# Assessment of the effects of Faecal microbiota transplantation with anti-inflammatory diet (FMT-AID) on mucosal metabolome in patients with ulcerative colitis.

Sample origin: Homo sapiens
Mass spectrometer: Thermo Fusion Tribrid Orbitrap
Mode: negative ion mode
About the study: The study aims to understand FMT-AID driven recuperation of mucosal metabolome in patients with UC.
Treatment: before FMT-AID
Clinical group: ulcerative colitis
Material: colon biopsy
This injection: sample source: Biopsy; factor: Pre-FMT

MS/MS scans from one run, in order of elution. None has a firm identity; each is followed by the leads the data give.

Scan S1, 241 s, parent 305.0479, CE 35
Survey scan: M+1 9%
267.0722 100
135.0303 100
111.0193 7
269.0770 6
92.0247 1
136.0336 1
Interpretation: [M+Cl]- of C10H12N4O5, probably Inosine, O=c1nc[nH]c2c1ncn2C1OC(CO)C(O)C1O. Class: Purine nucleosides. What was isolated is the M+2 isotope of that ion.

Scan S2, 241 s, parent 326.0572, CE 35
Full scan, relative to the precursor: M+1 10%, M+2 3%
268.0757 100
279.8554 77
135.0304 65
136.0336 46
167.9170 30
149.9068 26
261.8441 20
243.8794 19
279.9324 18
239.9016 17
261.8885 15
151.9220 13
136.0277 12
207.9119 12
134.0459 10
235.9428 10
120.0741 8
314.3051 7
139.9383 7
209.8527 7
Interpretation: Reads as inorganic or metal-containing ion.

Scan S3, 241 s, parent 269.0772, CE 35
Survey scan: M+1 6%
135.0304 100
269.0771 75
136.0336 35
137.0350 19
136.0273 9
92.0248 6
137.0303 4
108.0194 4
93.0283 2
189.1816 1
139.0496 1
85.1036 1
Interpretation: Unassigned.
